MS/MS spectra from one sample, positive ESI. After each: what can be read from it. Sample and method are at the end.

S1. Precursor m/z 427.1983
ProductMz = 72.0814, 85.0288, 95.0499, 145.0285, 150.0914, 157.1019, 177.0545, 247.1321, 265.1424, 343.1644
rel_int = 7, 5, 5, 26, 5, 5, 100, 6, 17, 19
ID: Ranked ion formulas (unconfirmed): C22H27N4O5+, score 0.69. The first would be C22H26N4O5 as [M+H]+. Under C22H27N4O5+: main product ions: 343.1644 C19H23N2O4+, 177.0545 C10H9O3+, 157.1019 C12H13+, 150.0914 C9H12NO+, 145.0285 C9H5O2+, 95.0499 C6H7O+, 85.0288 C4H5O2+, 72.0814 C4H10N+. RT = 0.9 min

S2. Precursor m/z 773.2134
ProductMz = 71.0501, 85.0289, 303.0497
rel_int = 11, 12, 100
assignment = C4H7O+, C4H5O2+, C15H11O7+
ID: Ion C33H41O21+, likely [M+H]+ of C33H40O21; structure open. Likely class: Flavonoids. RT = 1.1 min.
Ranked candidates for C33H40O21 [M+H]+: CC1OC(OC2C(Oc3c(-c4ccc(O)c(O)c4)oc4cc(OC5OC(CO)C(O)C(O)C5O)cc(O)c4c3=O)OC(CO)C(O)C2O)C(O)C(O)C1O (8%); CC1OC(OCC2OC(Oc3c(-c4ccc(O)cc4)oc4cc(O)c(OC5OC(CO)C(O)C(O)C5O)c(O)c4c3=O)C(O)C(O)C2O)C(O)C(O)C1O (4%); CC1OC(OCC2OC(Oc3cc(O)c4c(=O)c(OC5OC(CO)C(O)C(O)C5O)c(-c5ccc(O)c(O)c5)oc4c3)C(O)C(O)C2O)C(O)C(O)C1O (3%); something else (85%)

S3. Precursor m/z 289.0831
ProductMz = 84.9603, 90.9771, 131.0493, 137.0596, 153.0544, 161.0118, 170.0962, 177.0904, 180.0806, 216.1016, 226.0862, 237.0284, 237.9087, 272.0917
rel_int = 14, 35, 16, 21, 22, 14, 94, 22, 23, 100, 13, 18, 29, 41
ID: Small ions: 170.0962 C12H12N+. RT = 1.1 min

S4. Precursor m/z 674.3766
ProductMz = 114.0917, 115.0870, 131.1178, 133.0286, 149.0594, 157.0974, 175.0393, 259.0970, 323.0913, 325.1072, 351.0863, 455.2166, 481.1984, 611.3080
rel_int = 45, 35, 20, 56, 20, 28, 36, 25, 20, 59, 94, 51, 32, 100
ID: Small ions: 115.0870 C5H11N2O+. RT = 1.4 min

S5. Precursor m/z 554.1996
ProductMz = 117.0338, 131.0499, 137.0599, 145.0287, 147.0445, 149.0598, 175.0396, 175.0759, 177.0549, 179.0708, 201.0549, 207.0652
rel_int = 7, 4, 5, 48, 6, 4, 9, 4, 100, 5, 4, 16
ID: Ranked ion formulas (unconfirmed): C27H33NNaO10+, score 0.09. RT = 1.7 min

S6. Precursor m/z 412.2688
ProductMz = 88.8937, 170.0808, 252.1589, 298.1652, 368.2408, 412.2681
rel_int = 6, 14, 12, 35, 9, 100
assignment = -, C8H12NO3+, C14H22NO3+ (C8H16O3 lost), C15H24NO5+ (C7H14O lost), -, precursor
ID: Ion formula probably C22H38NO6+. A better scan would help confirm this. RT = 2.0 min

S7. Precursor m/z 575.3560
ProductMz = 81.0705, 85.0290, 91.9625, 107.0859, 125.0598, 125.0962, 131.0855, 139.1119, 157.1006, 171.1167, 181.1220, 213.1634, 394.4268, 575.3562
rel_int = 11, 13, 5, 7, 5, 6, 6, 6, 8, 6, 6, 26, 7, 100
assignment = C6H9+, C4H5O2+, -, C8H11+, C7H9O2+, C8H13O+, C10H11+, C9H15O+, -, C13H15+, C11H17O2+, C16H21+, -, precursor
ID: Ion formula probably C33H51O8+. A better scan would help confirm this. RT = 2.1 min

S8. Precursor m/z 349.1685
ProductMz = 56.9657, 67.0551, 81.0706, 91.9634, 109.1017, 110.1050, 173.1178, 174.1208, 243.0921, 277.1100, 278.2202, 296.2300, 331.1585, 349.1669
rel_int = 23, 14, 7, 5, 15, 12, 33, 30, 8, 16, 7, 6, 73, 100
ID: Precursor loses H2O to 331.1585. Small ions: 109.1017 C8H13+, 81.0706 C6H9+, 67.0551 C5H7+. RT = 3.0 min

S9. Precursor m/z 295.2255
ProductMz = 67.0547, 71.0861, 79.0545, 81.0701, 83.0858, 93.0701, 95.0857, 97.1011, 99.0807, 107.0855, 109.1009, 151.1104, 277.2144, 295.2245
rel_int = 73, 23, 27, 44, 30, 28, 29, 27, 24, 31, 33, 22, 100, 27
assignment = C5H7+, C5H11+, C6H7+, C6H9+, C6H11+, C7H9+, C7H11+, C7H13+ (C11H18O3 lost), C6H11O+ (C12H20O2 lost), C8H11+ (C10H20O3 lost), C8H13+ (C10H18O3 lost), -, -, precursor
ID: The ion is C18H31O3+. Likely class: Fatty Acyls. RT = 3.2 min

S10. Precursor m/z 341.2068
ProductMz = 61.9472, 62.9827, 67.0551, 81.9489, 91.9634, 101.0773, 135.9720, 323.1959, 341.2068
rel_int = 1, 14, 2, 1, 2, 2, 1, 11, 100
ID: Precursor loses H2O to 323.1959. Small ions: 67.0551 C5H7+. RT = 4.5 min

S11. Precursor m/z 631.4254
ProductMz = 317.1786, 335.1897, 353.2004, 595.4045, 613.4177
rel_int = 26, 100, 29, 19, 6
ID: Ranked ion formulas (unconfirmed): C34H65O6P2+, score 0.79; C36H60N2O5P+, score 0.08. The first would be C34H64O6P2 as [M+H]+. Under C34H65O6P2+: fragments: 613.4177 C34H63O5P2+, 595.4045 C34H61O4P2+, 353.2004 C16H35O4P2+, 335.1897 C16H33O3P2+. Precursor loses 2 H2O to 595.4045. RT = 4.5 min

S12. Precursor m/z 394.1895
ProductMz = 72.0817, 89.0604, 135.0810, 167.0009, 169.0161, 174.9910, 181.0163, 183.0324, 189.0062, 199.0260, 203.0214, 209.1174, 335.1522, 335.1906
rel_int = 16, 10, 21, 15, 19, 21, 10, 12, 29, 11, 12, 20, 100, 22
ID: Ranked ion formulas (unconfirmed): C17H32NO7S+, score 0.20. Small ions: 135.0810 C9H11O+, 89.0604 C4H9O2+, 72.0817 C4H10N+. RT = 4.5 min

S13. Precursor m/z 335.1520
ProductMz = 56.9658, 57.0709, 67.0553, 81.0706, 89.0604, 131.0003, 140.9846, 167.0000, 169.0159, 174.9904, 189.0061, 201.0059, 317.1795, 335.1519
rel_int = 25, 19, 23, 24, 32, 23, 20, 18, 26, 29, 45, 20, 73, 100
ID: Small ions: 89.0604 C4H9O2+, 81.0706 C6H9+, 67.0553 C5H7+, 57.0709 C4H9+. Possible markers: 89.0604 (polyethylene glycol unit). RT = 4.5 min

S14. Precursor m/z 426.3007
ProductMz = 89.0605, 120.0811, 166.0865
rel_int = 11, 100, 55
assignment = -, C8H10N+, C9H12NO2+
ID: Likely the lipid FA 18:3 amide of phenylalanine (C27H39NO3, [M+H]+). RT = 5.6 min

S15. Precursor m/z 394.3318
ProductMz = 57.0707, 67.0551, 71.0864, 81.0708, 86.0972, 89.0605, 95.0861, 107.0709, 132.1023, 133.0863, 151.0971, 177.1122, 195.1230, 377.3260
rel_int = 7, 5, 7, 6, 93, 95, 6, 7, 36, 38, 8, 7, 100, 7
assignment = C4H9+, C5H7+, C5H11+, C6H9+, C5H12N+, -, C7H11+, C4H11O3+, C6H14NO2+, -, -, -, -, -
ID: Ion C24H44NO3+, likely [M+H]+ of C24H43NO3; structure open. Likely class: Carboxylic acids and derivatives. RT = 5.9 min

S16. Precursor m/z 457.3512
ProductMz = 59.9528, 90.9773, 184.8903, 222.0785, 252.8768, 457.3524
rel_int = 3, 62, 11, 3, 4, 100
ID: The ion is C24H50NaO6+. This ion alone may not settle the call. RT = 8.4 min

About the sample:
Organism or sample type: Solanum tuberosum
Acquired on: Orbitrap
Sample: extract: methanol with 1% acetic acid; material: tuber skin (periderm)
